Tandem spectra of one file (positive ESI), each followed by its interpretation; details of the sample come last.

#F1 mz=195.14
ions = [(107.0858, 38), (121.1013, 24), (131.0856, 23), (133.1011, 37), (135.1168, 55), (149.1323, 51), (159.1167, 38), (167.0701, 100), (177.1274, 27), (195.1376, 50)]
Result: Low-mass fragments fit 121.1013 C9H13+, 107.0858 C8H11+. No confident formula. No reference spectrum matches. Elutes at 4.7 min.

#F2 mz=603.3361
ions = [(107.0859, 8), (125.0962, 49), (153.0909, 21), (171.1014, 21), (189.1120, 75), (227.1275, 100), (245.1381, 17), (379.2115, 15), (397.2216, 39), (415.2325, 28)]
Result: Low-mass fragments fit 125.0962 C8H13O+, 107.0859 C8H11+. No confident formula. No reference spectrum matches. Elutes at 4.8 min.

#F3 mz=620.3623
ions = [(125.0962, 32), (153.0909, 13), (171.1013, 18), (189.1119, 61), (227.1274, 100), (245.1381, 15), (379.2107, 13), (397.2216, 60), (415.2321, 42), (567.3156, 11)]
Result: Low-mass fragments fit 125.0962 C8H13O+. No confident formula. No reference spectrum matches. Elutes at 4.8 min.

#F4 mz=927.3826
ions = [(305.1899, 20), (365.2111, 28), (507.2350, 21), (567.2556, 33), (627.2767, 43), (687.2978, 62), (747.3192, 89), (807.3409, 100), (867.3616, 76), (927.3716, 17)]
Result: No confident formula. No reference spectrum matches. Elutes at 4.8 min.

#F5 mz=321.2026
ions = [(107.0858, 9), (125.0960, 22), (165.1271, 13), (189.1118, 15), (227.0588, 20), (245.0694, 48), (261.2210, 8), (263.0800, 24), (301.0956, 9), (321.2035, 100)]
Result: Low-mass fragments fit 125.0960 C8H13O+, 107.0858 C8H11+. No confident formula. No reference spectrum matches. Elutes at 4.8 min.

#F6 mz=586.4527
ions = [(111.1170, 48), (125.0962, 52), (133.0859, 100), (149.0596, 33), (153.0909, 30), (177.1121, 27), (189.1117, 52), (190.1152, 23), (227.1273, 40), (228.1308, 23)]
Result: Low-mass fragments fit 133.0859 C6H13O3+, 125.0962 C8H13O+, 111.1170 C8H15+. No confident formula. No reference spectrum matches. Elutes at 4.8 min.

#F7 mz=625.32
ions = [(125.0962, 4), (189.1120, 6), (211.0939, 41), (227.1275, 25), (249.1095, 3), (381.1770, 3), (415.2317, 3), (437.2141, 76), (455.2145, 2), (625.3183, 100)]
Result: Low-mass fragments fit 125.0962 C8H13O+. No confident formula. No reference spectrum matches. Elutes at 4.8 min.

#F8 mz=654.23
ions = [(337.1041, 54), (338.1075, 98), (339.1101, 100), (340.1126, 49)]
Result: No confident formula. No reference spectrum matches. Elutes at 4.8 min.

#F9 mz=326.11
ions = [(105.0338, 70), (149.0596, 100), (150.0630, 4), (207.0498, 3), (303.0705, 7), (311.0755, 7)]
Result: No confident formula. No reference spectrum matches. Elutes at 4.8 min.

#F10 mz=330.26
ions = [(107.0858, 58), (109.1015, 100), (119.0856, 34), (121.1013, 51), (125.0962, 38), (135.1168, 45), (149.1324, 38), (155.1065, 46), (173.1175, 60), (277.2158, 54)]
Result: Low-mass fragments fit 125.0962 C8H13O+, 121.1013 C9H13+, 119.0856 C9H11+, 109.1015 C8H13+, 107.0858 C8H11+. No confident formula. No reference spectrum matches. Elutes at 4.8 min.

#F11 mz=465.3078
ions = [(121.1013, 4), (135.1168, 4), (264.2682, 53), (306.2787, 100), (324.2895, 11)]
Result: No confident formula. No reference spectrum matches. Elutes at 4.8 min.

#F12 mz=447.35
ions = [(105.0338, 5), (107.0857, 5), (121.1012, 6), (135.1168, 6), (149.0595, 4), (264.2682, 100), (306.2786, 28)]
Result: Low-mass fragments fit 135.1168 C10H15+, 121.1012 C9H13+. No confident formula. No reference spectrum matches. Elutes at 4.8 min.

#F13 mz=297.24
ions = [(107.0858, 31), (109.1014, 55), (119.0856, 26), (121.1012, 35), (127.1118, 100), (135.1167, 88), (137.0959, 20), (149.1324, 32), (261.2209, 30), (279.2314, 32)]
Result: No confident formula. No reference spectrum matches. Elutes at 4.9 min.

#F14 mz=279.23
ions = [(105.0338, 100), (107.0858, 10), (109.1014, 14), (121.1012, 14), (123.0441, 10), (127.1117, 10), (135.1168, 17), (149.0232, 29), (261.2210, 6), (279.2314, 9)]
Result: Low-mass fragments fit 135.1168 C10H15+, 127.1117 C8H15O+, 123.0441 C7H7O2+, 121.1012 C9H13+. No confident formula. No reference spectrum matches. Elutes at 4.9 min.

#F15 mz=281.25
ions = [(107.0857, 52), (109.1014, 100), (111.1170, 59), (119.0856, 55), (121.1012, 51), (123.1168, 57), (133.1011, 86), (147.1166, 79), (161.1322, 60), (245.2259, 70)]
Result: No confident formula. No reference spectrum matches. Elutes at 4.9 min.

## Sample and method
Listed for the study as a whole: Homo sapiens, Felis catus
Acquired on: qExactive
Extract: 70% methanol swab extract
Method: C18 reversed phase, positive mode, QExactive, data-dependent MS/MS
Title: Fermentation Festival Samples GNPS
